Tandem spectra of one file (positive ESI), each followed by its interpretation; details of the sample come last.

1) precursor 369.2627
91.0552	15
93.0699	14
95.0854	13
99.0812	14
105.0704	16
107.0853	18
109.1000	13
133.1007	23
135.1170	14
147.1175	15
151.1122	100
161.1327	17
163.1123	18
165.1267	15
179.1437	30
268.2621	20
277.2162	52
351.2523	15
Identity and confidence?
Probably MG 18:3;O, C21H36O5, as [M+H]+. (p = 0.71). Observed at 6.4 min.
Peak formulas, by exact mass: 91.0552 C7H7+; 93.0699 C7H9+; 95.0854 C7H11+; 99.0812 C6H11O+; 105.0704 C8H9+; 107.0853 C8H11+; 109.1000 C8H13+; 133.1007 C10H13+; 135.1170 C10H15+; 147.1175 C11H15+; 151.1122 C10H15O+; 161.1327 C12H17+; 163.1123 C11H15O+; 165.1267 C11H17O+; 179.1437 C12H19O+; 277.2162 C18H29O2+ loss of C3H8O3; 351.2523 C21H35O4+ loss of H2O

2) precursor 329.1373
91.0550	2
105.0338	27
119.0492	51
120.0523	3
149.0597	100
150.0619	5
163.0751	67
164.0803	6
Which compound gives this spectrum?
Tentatively 2-(2-benzoyloxyethoxy)ethyl 4-methylbenzoate, Cc1ccc(C(=O)OCCOCCOC(=O)c2ccccc2)cc1 (C19H20O5, [M+H]+). (p = 0.62). Observed at 6.4 min.
Ranked candidates for C19H20O5 [M+H]+: 2-(2-benzoyloxyethoxy)ethyl 4-methylbenzoate, Cc1ccc(C(=O)OCCOCCOC(=O)c2ccccc2)cc1, p=62%; something else, p=38%
Peak formulas, by exact mass: 105.0338 C7H5O+; 119.0492 C8H7O+; 149.0597 C9H9O2+; 163.0751 C10H11O2+

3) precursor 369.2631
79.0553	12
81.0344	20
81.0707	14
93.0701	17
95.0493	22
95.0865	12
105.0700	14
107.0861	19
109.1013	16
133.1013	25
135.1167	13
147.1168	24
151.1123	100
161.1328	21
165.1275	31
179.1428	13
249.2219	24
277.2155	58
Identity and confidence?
Probably MG 18:3;O, C21H36O5, as [M+H]+. (p = 0.73). Observed at 6.4 min.
Peak formulas, by exact mass: 79.0553 C6H7+; 81.0344 C5H5O+; 81.0707 C6H9+; 93.0701 C7H9+; 95.0493 C6H7O+; 95.0865 C7H11+; 105.0700 C8H9+; 107.0861 C8H11+; 109.1013 C8H13+; 133.1013 C10H13+; 135.1167 C10H15+; 147.1168 C11H15+; 151.1123 C10H15O+; 161.1328 C12H17+; 165.1275 C11H17O+; 179.1428 C12H19O+; 249.2219 C17H29O+; 277.2155 C18H29O2+ loss of C3H8O3

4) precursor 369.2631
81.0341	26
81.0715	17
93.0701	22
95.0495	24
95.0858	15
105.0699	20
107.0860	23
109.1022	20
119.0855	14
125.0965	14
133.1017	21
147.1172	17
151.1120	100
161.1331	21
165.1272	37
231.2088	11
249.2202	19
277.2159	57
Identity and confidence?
Probably MG 18:3;O, C21H36O5, as [M+H]+. (p = 0.73). Observed at 6.4 min.
Peak formulas, by exact mass: 81.0341 C5H5O+; 81.0715 C6H9+; 93.0701 C7H9+; 95.0495 C6H7O+; 95.0858 C7H11+; 105.0699 C8H9+; 107.0860 C8H11+; 109.1022 C8H13+; 119.0855 C9H11+; 125.0965 C8H13O+; 133.1017 C10H13+; 147.1172 C11H15+; 151.1120 C10H15O+; 161.1331 C12H17+; 165.1272 C11H17O+; 231.2088 C17H27+; 249.2202 C17H29O+; 277.2159 C18H29O2+ loss of C3H8O3

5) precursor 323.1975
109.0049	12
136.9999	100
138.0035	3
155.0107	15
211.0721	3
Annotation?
Likely butyl 3-dibutoxyphosphorylpropanoate, CCCCOC(=O)CCP(=O)(OCCCC)OCCCC (C15H31O5P, [M+H]+). Class: Organic phosphonic acids and derivatives. (p = 0.72). Observed at 6.5 min.
Ranked candidates for C15H31O5P [M+H]+: butyl 3-dibutoxyphosphorylpropanoate, CCCCOC(=O)CCP(=O)(OCCCC)OCCCC, p=72%; something else, p=28%
Peak formulas, by exact mass: 109.0049 C2H6O3P+; 136.9999 C3H6O4P+; 155.0107 C3H8O5P+

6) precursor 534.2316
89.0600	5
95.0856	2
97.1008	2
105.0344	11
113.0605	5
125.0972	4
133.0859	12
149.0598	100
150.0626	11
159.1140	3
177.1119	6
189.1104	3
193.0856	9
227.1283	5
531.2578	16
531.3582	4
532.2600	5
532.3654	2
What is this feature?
Ion formula probably C27H36NO10+. (p = 0.52). Observed at 6.5 min.
Ranked candidates for C27H32O10 [M+NH4]+: O=C(CCCC(=O)OCCOCCOC(=O)c1ccccc1)OCCOCCOC(=O)c1ccccc1 (in silico), p=14%; something else, p=86%
Peak formulas, by exact mass: 89.0600 C4H9O2+; 105.0344 C7H5O+; 113.0605 C6H9O2+; 125.0972 C8H13O+; 133.0859 C6H13O3+; 149.0598 C9H9O2+; 177.1119 C8H17O4+; 193.0856 C11H13O3+; 227.1283 C12H19O4+

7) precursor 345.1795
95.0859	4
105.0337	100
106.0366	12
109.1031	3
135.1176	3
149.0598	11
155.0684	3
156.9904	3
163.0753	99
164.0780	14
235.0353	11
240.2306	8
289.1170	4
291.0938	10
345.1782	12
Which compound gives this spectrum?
Likely formula C15H31O5P ([M+Na]+, ion C15H31NaO5P+). Class: Organic phosphonic acids and derivatives. A better scan would help confirm this. (p = 0.71). Observed at 6.5 min.
Ranked candidates for C15H31O5P [M+Na]+: butyl 3-dibutoxyphosphorylpropanoate, CCCCOC(=O)CCP(=O)(OCCCC)OCCCC, p=33%; butyl 2-dibutoxyphosphorylpropanoate, CCCCOC(=O)C(C)P(=O)(OCCCC)OCCCC, p=5%; something else, p=62%
Peak formulas, by exact mass: 105.0337 C7H5O+; 149.0598 C9H9O2+; 163.0753 C10H11O2+; 289.1170 C11H23NaO5P+ loss of C4H8; 345.1782 C15H31NaO5P+ precursor

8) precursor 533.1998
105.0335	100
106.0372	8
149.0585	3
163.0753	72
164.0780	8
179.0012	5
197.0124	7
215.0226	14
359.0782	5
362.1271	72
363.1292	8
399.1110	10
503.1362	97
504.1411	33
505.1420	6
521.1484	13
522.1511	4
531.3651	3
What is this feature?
Ion formula probably C26H26FN8O4+. This spectrum alone may not be enough to confirm it. (p = 0.69). Observed at 6.6 min.
Ranked candidates for C26H25FN8O4 [M+H]+: C#CCN(Cc1cc2c(=O)[nH]c(C)nc2cc1C)c1ccc(C(=O)NC(CCc2nn[nH]n2)C(=O)O)c(F)c1, p=50%; something else, p=50%

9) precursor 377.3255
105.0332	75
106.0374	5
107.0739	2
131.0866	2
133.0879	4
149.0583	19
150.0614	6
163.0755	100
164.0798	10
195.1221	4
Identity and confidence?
Ranked ion formulas (unconfirmed): C21H45O5+, score 0.63. The first would be C21H44O5 as [M+H]+. Observed at 6.7 min.

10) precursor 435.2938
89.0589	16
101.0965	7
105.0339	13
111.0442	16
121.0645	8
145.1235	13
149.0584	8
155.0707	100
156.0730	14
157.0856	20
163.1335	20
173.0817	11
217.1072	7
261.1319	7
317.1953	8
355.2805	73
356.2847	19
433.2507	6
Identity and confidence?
Tentatively Bis[2-(2-butoxyethoxy)ethyl] hexandioate, CCCCOCCOCCOC(=O)CCCCC(=O)OCCOCCOCCCC or a related isomer (C22H42O8, [M+H]+). This ion alone may not settle the call. (p = 0.51). Observed at 6.7 min.
Peak formulas, by exact mass: 89.0589 C4H9O2+; 101.0965 C6H13O+; 105.0339 C7H5O+; 111.0442 C6H7O2+; 121.0645 C8H9O+; 145.1235 C8H17O2+; 149.0584 C9H9O2+; 155.0707 C8H11O3+; 157.0856 C8H13O3+; 163.1335 C8H19O3+; 173.0817 C8H13O4+; 217.1072 C10H17O5+; 261.1319 C12H21O6+; 317.1953 C16H29O6+

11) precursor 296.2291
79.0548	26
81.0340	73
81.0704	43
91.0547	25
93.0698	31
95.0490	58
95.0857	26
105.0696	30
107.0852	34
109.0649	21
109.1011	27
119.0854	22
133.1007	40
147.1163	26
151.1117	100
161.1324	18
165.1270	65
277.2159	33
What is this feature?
Tentatively the lipid FA 18:3;O (C18H30O3, [M+H]+). The selected precursor is its M+1 isotope peak. (p = 0.65). Observed at 6.8 min.

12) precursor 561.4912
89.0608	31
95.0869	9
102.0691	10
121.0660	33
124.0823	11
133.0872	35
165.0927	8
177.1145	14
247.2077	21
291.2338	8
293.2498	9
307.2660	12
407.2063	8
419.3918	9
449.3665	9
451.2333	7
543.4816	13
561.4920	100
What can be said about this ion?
The ion is C36H65O4+. A better scan would help confirm this. (p = 0.97). Observed at 6.9 min.
Peak formulas, by exact mass: 95.0869 C7H11+; 121.0660 C8H9O+; 165.0927 C10H13O2+; 247.2077 C17H27O+; 291.2338 C19H31O2+; 293.2498 C19H33O2+; 307.2660 C20H35O2+; 419.3918 C28H51O2+; 449.3665 C28H49O4+; 543.4816 C36H63O3+ loss of H2O; 561.4920 C36H65O4+ precursor

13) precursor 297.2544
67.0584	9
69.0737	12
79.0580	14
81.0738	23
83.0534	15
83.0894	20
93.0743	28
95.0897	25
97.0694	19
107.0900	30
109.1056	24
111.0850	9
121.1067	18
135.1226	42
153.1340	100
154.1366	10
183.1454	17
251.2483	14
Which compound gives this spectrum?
Losses from the precursor: CH2O2 to 251.2483. Observed at 7.1 min.

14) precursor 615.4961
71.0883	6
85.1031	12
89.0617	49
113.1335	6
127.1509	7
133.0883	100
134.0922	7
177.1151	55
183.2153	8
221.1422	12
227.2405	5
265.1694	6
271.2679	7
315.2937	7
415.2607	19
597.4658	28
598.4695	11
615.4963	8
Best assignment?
Low-mass fragments fit 113.1335 C8H17+, 89.0617 C4H9O2+, 85.1031 C6H13+. Possible markers: 89.0617 (polyethylene glycol unit). Ranked ion formulas (unconfirmed): C34H67N2O7+, score 0.28. Observed at 7.3 min.

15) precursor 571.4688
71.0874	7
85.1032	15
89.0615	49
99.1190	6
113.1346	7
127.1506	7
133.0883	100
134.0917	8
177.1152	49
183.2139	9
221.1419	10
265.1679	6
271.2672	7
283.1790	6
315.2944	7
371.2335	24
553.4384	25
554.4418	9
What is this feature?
Low-mass fragments fit 89.0615 C4H9O2+, 85.1032 C6H13+, 71.0874 C5H11+. Possible markers: 89.0615 (polyethylene glycol unit). Observed at 7.4 min.

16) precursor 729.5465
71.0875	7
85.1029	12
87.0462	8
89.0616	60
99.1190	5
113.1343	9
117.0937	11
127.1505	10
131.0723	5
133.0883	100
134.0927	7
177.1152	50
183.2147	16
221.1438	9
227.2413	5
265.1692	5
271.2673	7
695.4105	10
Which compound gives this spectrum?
Low-mass fragments fit 113.1343 C8H17+, 89.0616 C4H9O2+, 85.1029 C6H13+, 71.0875 C5H11+. Possible markers: 89.0616 (polyethylene glycol unit). Observed at 7.4 min.

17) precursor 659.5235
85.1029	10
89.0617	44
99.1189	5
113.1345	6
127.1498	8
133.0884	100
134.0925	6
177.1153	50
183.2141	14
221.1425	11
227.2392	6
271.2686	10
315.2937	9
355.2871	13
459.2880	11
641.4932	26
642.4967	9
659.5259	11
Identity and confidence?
Ion formula probably C39H72NaO6+. This spectrum alone may not be enough to confirm it. Much of the strong signal is not assigned to this ion. Observed at 7.4 min.

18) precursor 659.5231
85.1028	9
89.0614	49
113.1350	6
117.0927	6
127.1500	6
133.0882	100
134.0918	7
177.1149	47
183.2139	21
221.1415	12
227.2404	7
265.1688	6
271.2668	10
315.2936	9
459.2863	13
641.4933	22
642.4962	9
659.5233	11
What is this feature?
Low-mass fragments fit 127.1500 C9H19+, 89.0614 C4H9O2+, 85.1028 C6H13+. Possible markers: 89.0614 (polyethylene glycol unit). Observed at 7.6 min.

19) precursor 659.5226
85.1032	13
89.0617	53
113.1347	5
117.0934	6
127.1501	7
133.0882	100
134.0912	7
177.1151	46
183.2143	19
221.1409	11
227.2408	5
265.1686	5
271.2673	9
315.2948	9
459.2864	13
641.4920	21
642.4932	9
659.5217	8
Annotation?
Low-mass fragments fit 127.1501 C9H19+, 89.0617 C4H9O2+, 85.1032 C6H13+. Possible markers: 89.0617 (polyethylene glycol unit). Observed at 7.6 min.

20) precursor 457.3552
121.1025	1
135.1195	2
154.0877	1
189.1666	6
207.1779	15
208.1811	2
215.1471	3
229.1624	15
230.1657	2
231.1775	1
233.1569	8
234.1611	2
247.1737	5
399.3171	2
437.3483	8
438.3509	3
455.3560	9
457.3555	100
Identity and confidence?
Ion formula probably C24H50NaO6+. This ion alone may not settle the call. Observed at 7.6 min.

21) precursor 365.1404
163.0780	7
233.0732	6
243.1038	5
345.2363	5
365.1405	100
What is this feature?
Ion formula probably C20H22NaO5+. A better scan would help confirm this. Observed at 7.7 min.

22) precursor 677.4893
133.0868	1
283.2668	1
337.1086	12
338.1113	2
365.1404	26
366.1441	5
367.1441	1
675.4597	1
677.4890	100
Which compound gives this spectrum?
Ion formula probably C34H70NaO11+. This ion alone may not settle the call. Observed at 7.8 min.

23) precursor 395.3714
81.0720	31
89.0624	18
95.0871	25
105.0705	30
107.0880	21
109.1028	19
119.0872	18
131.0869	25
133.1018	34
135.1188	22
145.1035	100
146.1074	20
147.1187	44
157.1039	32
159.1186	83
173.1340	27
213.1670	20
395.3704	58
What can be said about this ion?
Ion formula probably C29H47+. A better scan would help confirm this. (p = 0.89). Observed at 7.8 min.
Peak formulas, by exact mass: 95.0871 C7H11+; 105.0705 C8H9+; 109.1028 C8H13+; 119.0872 C9H11+; 131.0869 C10H11+; 133.1018 C10H13+; 135.1188 C10H15+; 147.1187 C11H15+; 159.1186 C12H15+; 173.1340 C13H17+; 395.3704 C29H47+ precursor

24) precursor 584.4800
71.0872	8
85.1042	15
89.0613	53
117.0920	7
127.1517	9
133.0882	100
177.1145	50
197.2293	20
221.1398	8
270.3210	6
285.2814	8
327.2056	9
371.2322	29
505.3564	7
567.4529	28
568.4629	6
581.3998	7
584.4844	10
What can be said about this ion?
Ion formula probably C30H66NO9+. A better scan would help confirm this. (p = 0.63). Observed at 7.9 min.
Peak formulas, by exact mass: 71.0872 C5H11+; 89.0613 C4H9O2+; 117.0920 C6H13O2+; 221.1398 C10H21O5+; 285.2814 C18H37O2+; 327.2056 C14H31O8+; 371.2322 C16H35O9+; 567.4529 C30H63O9+ loss of NH3

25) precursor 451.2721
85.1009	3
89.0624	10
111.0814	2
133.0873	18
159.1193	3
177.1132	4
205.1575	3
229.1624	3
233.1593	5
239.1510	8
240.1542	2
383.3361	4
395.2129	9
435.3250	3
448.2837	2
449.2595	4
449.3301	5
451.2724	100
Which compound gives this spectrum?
Ion formula probably C23H40NaO7+. This ion alone may not settle the call. Observed at 7.9 min.

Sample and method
Organism: Homo sapiens
Instrument: maXis
Preparation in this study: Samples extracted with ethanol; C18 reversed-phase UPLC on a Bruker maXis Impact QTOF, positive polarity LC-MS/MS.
Clinical group: healthy late preterm infant
Material: oral cavity swab
Method: C18 RP-UPLC maXis Impact positive mode
MassIVE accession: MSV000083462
